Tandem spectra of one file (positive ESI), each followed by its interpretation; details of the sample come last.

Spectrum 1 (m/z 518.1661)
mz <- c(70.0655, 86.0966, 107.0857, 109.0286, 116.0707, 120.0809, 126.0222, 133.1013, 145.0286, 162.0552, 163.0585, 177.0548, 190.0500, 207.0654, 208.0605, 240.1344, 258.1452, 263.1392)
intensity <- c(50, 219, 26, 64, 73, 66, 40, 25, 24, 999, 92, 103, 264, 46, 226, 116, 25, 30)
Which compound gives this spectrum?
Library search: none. No formula scored well. Small ions: 120.0809 C8H10N+, 116.0707 C5H10NO2+, 109.0286 C6H5O2+, 86.0966 C5H12N+, 70.0655 C4H8N+. RT 3.1 min.

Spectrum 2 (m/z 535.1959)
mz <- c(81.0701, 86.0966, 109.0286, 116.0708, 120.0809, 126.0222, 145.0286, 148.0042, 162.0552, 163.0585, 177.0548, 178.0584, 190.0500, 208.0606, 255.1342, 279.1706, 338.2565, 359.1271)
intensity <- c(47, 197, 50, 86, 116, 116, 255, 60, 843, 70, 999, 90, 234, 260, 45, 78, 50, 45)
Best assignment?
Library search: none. Ranked ion formulas (unconfirmed): C22H35N2O11S+ 0.22. Small ions: 120.0809 C8H10N+, 116.0708 C5H10NO2+, 109.0286 C6H5O2+, 86.0966 C5H12N+. RT 3.1 min.

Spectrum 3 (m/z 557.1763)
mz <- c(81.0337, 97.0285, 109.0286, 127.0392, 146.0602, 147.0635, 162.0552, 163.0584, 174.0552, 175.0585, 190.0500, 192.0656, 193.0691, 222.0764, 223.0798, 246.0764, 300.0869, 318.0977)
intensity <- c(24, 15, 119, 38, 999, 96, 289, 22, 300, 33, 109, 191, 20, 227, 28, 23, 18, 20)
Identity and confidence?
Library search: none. No formula scored well. Small ions: 109.0286 C6H5O2+. RT 3.2 min.

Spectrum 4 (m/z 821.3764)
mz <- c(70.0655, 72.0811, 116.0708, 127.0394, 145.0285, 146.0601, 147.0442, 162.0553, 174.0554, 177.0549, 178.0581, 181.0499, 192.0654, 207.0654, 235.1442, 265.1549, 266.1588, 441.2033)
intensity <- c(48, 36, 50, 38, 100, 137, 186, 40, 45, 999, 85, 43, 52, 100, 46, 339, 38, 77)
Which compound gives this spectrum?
C46H53N4O10+; most likely C23H26N2O5 as [2M+H]+. No structure assigned. Another ion of the same compound would help confirm this. RT 3.2 min.
Peaks: 70.0655 = C4H8N+; 116.0708 = C5H10NO2+; 145.0285 = C9H5O2+; 146.0601 = C9H8NO+; 147.0442 = C9H7O2+; 162.0553 = C9H8NO2+; 174.0554 = C10H8NO2+; 177.0549 = C10H9O3+; 181.0499 = C9H9O4+; 192.0654 = C10H10NO3+; 207.0654 = C11H11O4+; 235.1442 = C13H19N2O2+; 265.1549 = C14H21N2O3+; 441.2033 = C24H29N2O6+

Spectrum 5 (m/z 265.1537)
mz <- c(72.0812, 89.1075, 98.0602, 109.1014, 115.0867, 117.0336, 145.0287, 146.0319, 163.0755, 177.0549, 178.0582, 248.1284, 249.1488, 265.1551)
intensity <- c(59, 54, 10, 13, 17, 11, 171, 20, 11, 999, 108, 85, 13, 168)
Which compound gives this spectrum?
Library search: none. No formula scored well. Small ions: 89.1075 C4H13N2+, 72.0812 C4H10N+. RT 3.2 min.

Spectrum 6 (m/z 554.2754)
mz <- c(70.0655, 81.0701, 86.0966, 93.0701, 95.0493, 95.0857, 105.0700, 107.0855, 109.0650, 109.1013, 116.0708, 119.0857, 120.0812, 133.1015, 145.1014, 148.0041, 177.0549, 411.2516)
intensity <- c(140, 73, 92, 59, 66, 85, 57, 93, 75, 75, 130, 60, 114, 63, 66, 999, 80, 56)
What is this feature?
C26H45NNaO8S+; most likely C26H45NO8S as [M+Na]+. No structure assigned. This scan alone may not settle the call. RT 3.3 min.
Peaks: 70.0655 = C4H8N+; 81.0701 = C6H9+; 86.0966 = C5H12N+; 93.0701 = C7H9+; 95.0493 = C6H7O+; 95.0857 = C7H11+; 105.0700 = C8H9+; 107.0855 = C8H11+; 109.0650 = C7H9O+; 109.1013 = C8H13+; 116.0708 = C5H10NO2+; 119.0857 = C9H11+; 120.0812 = C8H10N+; 133.1015 = C10H13+; 145.1014 = C11H13+; 177.0549 = C10H9O3+

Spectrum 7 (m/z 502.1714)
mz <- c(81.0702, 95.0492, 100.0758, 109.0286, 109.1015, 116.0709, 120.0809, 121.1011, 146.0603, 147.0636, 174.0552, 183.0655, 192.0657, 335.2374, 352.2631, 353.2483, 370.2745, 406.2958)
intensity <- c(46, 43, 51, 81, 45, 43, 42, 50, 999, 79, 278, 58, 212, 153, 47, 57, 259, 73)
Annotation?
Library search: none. Ranked ion formulas (unconfirmed): C25H28NO10+ 0.36. Small ions: 121.1011 C9H13+, 109.0286 C6H5O2+, 100.0758 C5H10NO+. RT 3.3 min.

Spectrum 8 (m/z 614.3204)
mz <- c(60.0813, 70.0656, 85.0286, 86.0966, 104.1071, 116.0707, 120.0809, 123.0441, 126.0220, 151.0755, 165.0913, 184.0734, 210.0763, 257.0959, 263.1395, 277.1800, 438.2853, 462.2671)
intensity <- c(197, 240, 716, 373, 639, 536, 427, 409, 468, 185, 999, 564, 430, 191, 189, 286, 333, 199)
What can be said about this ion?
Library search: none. No formula scored well. Small ions: 165.0913 C10H13O2+, 151.0755 C9H11O2+, 123.0441 C7H7O2+, 120.0809 C8H10N+, 116.0707 C5H10NO2+, 104.1071 C5H14NO+, 86.0966 C5H12N+, 85.0286 C4H5O2+, 70.0656 C4H8N+, 60.0813 C3H10N+. RT 3.3 min.

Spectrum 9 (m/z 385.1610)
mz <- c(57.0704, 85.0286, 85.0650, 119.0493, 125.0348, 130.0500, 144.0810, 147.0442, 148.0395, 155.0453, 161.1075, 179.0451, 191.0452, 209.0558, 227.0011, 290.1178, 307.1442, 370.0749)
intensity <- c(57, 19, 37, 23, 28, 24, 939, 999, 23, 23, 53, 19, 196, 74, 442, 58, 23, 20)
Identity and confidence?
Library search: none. No formula scored well. Small ions: 161.1075 C10H13N2+, 144.0810 C10H10N+, 57.0704 C4H9+. RT 3.4 min.

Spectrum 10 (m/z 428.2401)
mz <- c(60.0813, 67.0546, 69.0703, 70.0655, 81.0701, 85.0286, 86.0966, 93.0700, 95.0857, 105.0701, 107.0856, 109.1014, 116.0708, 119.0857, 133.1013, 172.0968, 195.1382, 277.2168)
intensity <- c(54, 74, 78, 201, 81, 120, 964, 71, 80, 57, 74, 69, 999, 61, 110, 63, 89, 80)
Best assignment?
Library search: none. Ranked ion formulas (unconfirmed): C20H34N3O7+ 0.23. Small ions: 172.0968 C8H14NO3+, 133.1013 C10H13+, 119.0857 C9H11+, 116.0708 C5H10NO2+, 109.1014 C8H13+, 107.0856 C8H11+, 105.0701 C8H9+, 95.0857 C7H11+, 93.0700 C7H9+, 86.0966 C5H12N+, 85.0286 C4H5O2+, 81.0701 C6H9+, 70.0655 C4H8N+, 69.0703 C5H9+, 67.0546 C5H7+, 60.0813 C3H10N+. RT 3.4 min.

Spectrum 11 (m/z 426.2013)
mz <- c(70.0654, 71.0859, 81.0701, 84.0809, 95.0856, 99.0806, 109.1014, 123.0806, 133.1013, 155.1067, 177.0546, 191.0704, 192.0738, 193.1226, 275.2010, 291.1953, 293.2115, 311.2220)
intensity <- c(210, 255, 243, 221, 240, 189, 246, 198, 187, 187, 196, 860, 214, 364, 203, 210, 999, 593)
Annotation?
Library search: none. No formula scored well. Small ions: 155.1067 C9H15O2+, 133.1013 C10H13+, 123.0806 C8H11O+, 109.1014 C8H13+, 99.0806 C6H11O+, 95.0856 C7H11+, 84.0809 C5H10N+, 81.0701 C6H9+, 71.0859 C5H11+, 70.0654 C4H8N+. RT 3.4 min.

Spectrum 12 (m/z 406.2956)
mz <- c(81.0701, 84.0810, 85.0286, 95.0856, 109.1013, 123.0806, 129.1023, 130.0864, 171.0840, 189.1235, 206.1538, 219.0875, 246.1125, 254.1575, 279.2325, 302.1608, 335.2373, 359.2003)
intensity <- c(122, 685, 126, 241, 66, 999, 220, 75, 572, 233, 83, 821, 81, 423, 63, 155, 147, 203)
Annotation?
Tentative composition C24H40NO4+. RT 3.6 min.

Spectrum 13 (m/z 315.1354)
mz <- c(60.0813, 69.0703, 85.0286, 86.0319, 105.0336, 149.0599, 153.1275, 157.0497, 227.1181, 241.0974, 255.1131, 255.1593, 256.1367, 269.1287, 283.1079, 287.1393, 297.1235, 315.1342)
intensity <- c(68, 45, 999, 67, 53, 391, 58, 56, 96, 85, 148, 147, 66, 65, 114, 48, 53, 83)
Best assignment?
Tentative composition C17H19N2O4+. This scan alone may not settle the call. RT 3.6 min.
Peaks: 60.0813 = C3H10N+; 69.0703 = C5H9+; 85.0286 = C4H5O2+; 105.0336 = C7H5O+; 149.0599 = C9H9O2+; 157.0497 = C7H9O4+; 227.1181 = C14H15N2O+ (loss of C3H4O3); 241.0974 = C14H13N2O2+ (loss of C3H6O2); 255.1131 = C15H15N2O2+ (loss of C2H4O2); 269.1287 = C16H17N2O2+ (loss of CH2O2); 283.1079 = C16H15N2O3+ (loss of CH4O); 287.1393 = C16H19N2O3+ (loss of CO); 297.1235 = C17H17N2O3+ (loss of H2O); 315.1342 = C17H19N2O4+ precursor

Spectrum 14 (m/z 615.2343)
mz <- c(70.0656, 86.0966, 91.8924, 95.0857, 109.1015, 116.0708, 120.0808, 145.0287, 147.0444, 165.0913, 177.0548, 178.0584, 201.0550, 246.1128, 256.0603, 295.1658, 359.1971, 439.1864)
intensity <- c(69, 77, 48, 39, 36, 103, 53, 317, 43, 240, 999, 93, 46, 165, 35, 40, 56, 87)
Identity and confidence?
Tentative composition C34H35N2O9+. RT 3.7 min.
Peaks: 70.0656 = C4H8N+; 86.0966 = C5H12N+; 116.0708 = C5H10NO2+; 120.0808 = C8H10N+; 145.0287 = C9H5O2+; 147.0444 = C9H7O2+; 165.0913 = C10H13O2+; 177.0548 = C10H9O3+; 201.0550 = C12H9O3+; 246.1128 = C14H16NO3+; 295.1658 = C15H23N2O4+; 359.1971 = C20H27N2O4+; 439.1864 = C24H27N2O6+

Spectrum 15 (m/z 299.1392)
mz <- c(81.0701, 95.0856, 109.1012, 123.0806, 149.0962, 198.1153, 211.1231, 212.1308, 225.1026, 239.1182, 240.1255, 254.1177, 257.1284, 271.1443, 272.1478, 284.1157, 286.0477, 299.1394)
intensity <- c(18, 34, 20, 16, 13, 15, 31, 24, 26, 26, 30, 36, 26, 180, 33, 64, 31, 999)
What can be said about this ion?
Tentative composition C17H19N2O3+. RT 3.7 min.
Peaks: 81.0701 = C6H9+; 95.0856 = C7H11+; 109.1012 = C8H13+; 123.0806 = C8H11O+; 149.0962 = C10H13O+; 211.1231 = C14H15N2+ (loss of C3H4O3); 212.1308 = C14H16N2+•; 225.1026 = C14H13N2O+ (loss of C3H6O2); 239.1182 = C15H15N2O+ (loss of C2H4O2); 240.1255 = C15H16N2O+•; 254.1177 = C16H16NO2+ (loss of CH3NO); 257.1284 = C15H17N2O2+ (loss of C2H2O); 271.1443 = C16H19N2O2+ (loss of CO); 284.1157 = C16H16N2O3+•; 299.1394 = C17H19N2O3+ precursor

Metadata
Species: Mus musculus
Mass spectrometer: Q Exactive
This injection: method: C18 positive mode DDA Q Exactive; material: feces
Study: Maternal Infant Mouse Antibiotics
Keywords: antibiotics, milk
Accession: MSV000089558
